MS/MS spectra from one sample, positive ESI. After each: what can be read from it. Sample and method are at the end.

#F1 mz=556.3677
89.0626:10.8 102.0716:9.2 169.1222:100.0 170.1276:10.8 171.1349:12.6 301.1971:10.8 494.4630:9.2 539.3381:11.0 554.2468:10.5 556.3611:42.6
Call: Losses from the precursor: NH3 to 539.3381. Formula: undetermined. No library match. Retention 281 s.

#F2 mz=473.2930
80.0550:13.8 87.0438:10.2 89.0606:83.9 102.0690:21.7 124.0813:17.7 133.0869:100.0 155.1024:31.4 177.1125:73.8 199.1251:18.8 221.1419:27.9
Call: Best ion formula, uncertain: C21H45O11+. This scan alone may not settle the call. Retention 207 s.

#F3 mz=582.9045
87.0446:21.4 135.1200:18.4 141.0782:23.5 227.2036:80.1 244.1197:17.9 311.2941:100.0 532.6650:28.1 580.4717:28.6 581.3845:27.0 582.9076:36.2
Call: Low-mass fragments fit 87.0446 C4H7O2+. Formula: undetermined. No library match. Retention 515 s.

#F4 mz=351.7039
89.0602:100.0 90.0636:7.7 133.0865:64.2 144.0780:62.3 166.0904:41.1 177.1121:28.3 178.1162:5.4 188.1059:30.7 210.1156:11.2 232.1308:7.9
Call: Low-mass fragments fit 89.0602 C4H9O2+. Often a marker: 89.0602 (polyethylene glycol unit); isomers are possible. Formula: undetermined. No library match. Retention 189 s.

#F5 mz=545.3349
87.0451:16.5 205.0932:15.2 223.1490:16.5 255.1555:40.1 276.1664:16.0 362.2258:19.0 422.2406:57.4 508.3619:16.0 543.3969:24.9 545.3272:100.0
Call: Formula: undetermined. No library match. Retention 284 s.

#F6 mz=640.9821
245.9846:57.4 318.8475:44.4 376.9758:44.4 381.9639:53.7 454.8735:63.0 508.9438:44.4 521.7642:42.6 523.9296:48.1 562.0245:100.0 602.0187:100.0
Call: Likely inorganic or metal-containing ion. Retention 77 s.

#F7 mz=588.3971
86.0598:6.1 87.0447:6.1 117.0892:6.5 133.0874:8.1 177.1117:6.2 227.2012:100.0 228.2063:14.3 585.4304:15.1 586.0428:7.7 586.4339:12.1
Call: Low-mass fragments fit 87.0447 C4H7O2+, 86.0598 C4H8NO+. Formula: undetermined. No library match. Retention 517 s.

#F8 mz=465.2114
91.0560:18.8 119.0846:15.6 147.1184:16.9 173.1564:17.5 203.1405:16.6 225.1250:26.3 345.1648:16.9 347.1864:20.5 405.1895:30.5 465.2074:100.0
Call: Best ion formula, uncertain: C22H34NaO9+. This scan alone may not settle the call. Retention 289 s.
Assigned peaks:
- 465.2074: C22H34NaO9+ precursor
- 347.1864: C20H27O5+
- 345.1648: C18H26NaO5+
- 225.1250: C14H18NaO+
- 203.1405: C12H20NaO+
- 119.0846: C9H11+

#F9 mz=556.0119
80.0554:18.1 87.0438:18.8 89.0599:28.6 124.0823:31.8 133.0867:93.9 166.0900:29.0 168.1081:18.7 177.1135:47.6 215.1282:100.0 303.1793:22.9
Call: Low-mass fragments fit 89.0599 C4H9O2+, 87.0438 C4H7O2+. Often a marker: 89.0599 (polyethylene glycol unit); isomers are possible. Formula: undetermined. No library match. Retention 235 s.

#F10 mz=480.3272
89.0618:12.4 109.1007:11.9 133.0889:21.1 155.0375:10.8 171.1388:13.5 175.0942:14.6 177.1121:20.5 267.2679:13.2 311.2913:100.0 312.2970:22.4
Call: Low-mass fragments fit 109.1007 C8H13+. Formula: undetermined. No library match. Retention 474 s.

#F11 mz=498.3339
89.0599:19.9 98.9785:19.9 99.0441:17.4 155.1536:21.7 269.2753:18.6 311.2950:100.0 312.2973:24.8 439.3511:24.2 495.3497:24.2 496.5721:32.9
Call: Low-mass fragments fit 155.1536 C9H19N2+, 99.0441 C5H7O2+, 89.0599 C4H9O2+. Often a marker: 89.0599 (polyethylene glycol unit); isomers are possible. Formula: undetermined. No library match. Retention 486 s.

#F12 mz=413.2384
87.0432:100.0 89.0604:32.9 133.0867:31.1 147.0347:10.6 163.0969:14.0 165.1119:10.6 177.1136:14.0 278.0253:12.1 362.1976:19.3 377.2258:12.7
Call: Best ion formula, uncertain: C18H37O10+. Retention 179 s.
Assigned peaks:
- 165.1119: C7H17O4+
- 163.0969: C7H15O4+
- 89.0604: C4H9O2+
- 87.0432: C4H7O2+

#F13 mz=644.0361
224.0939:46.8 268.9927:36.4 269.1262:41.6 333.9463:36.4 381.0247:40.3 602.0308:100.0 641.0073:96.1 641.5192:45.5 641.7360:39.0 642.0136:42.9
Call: Best ion formula, uncertain: C25H23BrN7O5S2+. This scan alone may not settle the call. Retention 111 s.

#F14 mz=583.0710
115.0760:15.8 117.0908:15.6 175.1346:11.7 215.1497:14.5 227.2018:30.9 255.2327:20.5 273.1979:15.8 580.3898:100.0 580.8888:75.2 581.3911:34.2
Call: Low-mass fragments fit 115.0760 C6H11O2+. Formula: undetermined. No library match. Retention 546 s.

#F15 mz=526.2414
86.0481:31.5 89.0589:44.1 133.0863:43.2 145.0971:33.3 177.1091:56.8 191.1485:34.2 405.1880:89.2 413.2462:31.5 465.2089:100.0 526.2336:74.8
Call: Low-mass fragments fit 89.0589 C4H9O2+. Often a marker: 89.0589 (polyethylene glycol unit); isomers are possible. Formula: undetermined. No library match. Retention 284 s.

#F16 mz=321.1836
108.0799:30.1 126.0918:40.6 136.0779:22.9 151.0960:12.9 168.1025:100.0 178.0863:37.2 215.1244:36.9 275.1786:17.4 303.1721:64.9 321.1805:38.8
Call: Losses from the precursor: H2O to 303.1721, CH2O2 to 275.1786. Low-mass fragments fit 126.0918 C7H12NO+, 108.0799 C7H10N+. Candidate ion formulas, none certain: C14H29N2O4S+, score 0.29. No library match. Retention 212 s.

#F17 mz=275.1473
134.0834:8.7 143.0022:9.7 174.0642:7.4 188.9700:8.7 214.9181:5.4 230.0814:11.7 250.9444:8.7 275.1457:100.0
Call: Best ion formula, uncertain: C12H20N4NaO2+. This ion alone may not settle the call. Retention 145 s.

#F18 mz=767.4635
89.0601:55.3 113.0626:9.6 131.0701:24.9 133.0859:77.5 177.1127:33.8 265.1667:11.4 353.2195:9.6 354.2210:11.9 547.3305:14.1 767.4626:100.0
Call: [M+H]+ of C34H70O18, probably HO-PEG17-OH, OCCOCCOCCOCCOCCOCCOCCOCCOCCOCCOCCOCCOCCOCCOCCOCCOCCO. Class: Organooxygen compounds. Retention 196 s.
Assigned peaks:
- 767.4626: C34H71O18+ precursor
- 547.3305: C24H51O13+ (*OCCOCCOCCOCCOCCOCCOCCOCCOCCOCCOCCOCCO)
- 131.0701: C6H11O3+
- 89.0601: C4H9O2+ (*CCOCCO)
Possible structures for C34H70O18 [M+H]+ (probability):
- HO-PEG17-OH, OCCOCCOCCOCCOCCOCCOCCOCCOCCOCCOCCOCCOCCOCCOCCOCCOCCO, p=0.83
- other, p=0.17

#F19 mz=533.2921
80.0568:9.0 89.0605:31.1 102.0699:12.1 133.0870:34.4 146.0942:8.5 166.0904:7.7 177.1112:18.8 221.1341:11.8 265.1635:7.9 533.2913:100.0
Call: Best ion formula, uncertain: C26H45O11+. This scan alone may not settle the call. Retention 244 s.

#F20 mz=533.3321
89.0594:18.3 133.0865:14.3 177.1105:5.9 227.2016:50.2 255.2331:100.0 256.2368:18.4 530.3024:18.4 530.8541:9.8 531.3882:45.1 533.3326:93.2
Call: Low-mass fragments fit 89.0594 C4H9O2+. Often a marker: 89.0594 (polyethylene glycol unit); isomers are possible. Formula: undetermined. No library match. Retention 405 s.

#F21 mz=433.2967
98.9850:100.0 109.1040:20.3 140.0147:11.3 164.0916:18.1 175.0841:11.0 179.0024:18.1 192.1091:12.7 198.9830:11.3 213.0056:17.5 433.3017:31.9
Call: Formula: undetermined. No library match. Retention 506 s.

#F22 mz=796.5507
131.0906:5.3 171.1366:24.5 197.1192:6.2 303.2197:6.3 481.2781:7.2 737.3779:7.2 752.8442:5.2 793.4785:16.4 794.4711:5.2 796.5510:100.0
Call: Formula: undetermined. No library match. Retention 350 s.

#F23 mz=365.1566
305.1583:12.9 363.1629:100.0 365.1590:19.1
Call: Best ion formula, uncertain: C14H30KO8+. This ion alone may not settle the call. Some main peaks are unassigned, so the spectrum may be mixed. Retention 146 s.

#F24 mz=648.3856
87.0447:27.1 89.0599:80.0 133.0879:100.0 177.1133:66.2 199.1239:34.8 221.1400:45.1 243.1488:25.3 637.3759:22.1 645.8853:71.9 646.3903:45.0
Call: Low-mass fragments fit 89.0599 C4H9O2+, 87.0447 C4H7O2+. Often a marker: 89.0599 (polyethylene glycol unit); isomers are possible. Formula: undetermined. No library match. Retention 222 s.

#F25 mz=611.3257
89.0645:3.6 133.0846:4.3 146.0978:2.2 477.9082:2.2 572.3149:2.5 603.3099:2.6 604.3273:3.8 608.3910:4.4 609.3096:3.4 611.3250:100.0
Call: Best ion formula, uncertain: C26H52NaO14+. This ion alone may not settle the call. Retention 199 s.

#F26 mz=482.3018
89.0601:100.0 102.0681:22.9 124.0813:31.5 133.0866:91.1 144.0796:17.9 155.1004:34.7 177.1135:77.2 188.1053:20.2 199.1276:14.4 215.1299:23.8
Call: Low-mass fragments fit 144.0796 C10H10N+, 89.0601 C4H9O2+. Often a marker: 89.0601 (polyethylene glycol unit); isomers are possible. Formula: undetermined. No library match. Retention 228 s.

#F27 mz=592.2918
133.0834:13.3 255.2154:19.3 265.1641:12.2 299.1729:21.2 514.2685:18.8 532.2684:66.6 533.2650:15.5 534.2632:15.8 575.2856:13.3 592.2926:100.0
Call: Ion C29H47NNaO8S+, likely [M+Na]+ of C29H47NO8S; structure open. This scan alone may not settle the call. Retention 240 s.
Assigned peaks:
- 592.2926: C29H47NNaO8S+ precursor
- 575.2856: C29H46NNaO7S+•
- 532.2684: C27H43NNaO6S+ (loss of C2H4O2)
- 514.2685: C28H43NaO5S+•
- 299.1729: C15H25NO5+•
- 265.1641: C12H25O6+

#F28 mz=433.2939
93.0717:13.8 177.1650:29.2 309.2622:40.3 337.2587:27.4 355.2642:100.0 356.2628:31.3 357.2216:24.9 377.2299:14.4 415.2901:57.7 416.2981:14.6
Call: Ion C26H41O5+, likely [M+H]+ of C26H40O5; structure open. Some main peaks are unassigned, so the spectrum may be mixed. Retention 363 s.

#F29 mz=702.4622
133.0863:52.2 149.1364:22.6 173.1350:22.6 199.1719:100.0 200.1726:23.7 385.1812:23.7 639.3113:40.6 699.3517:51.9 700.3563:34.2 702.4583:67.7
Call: Best ion formula, uncertain: C33H68NO14+. This scan alone may not settle the call. Some main peaks are unassigned, so the spectrum may be mixed. Retention 364 s.

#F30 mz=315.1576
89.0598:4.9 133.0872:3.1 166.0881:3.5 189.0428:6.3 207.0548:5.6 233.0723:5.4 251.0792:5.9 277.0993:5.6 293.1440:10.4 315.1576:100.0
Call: Best ion formula, uncertain: C19H23O4+. This scan alone may not settle the call. Retention 181 s.

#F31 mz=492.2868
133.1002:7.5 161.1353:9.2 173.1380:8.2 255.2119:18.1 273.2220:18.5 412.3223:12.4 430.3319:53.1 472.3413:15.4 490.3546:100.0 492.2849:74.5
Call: Formula: undetermined. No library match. Retention 259 s.

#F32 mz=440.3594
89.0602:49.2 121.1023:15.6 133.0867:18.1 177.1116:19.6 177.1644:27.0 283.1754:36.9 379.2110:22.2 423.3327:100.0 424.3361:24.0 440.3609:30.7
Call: [M+NH4]+ of C22H46O7; a weak lead is CCCCCCCCCCOCCOCCOCCOCCOCCOCCO or something close to it. Class: Organooxygen compounds. Retention 356 s.
Assigned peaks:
- 440.3609: C22H50NO7+ precursor
- 423.3327: C22H47O7+ (loss of NH3)
- 283.1754: C12H27O7+
- 177.1644: C13H21+
- 89.0602: C4H9O2+
Possible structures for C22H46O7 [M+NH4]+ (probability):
- CCCCCCCCCCOCCOCCOCCOCCOCCOCCO, p=0.59
- CC(C)CCCCCCCOCCOCCOCCOCCOCCOCCO, p=0.05
- CCCCCC(CCC)COCCOCCOCCOCCOCCOCCO, p=0.03
- other, p=0.33

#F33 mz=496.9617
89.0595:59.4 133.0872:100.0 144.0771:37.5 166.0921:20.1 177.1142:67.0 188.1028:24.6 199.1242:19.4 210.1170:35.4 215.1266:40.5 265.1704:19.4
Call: Low-mass fragments fit 89.0595 C4H9O2+. Often a marker: 89.0595 (polyethylene glycol unit); isomers are possible. Formula: undetermined. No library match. Retention 228 s.

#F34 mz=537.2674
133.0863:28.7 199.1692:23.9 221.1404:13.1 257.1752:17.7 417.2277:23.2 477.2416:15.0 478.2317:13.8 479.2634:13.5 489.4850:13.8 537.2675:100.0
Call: Formula: undetermined. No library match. Retention 347 s.

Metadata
Source: Homo sapiens
Instrument: maXis impact HD
Preparation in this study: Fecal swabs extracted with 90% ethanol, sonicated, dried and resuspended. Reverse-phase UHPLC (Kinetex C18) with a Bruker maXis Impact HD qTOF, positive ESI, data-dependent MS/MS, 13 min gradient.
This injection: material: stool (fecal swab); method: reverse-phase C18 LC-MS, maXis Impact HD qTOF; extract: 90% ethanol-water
Dataset: American Gut Phase 1 - Metabolomics
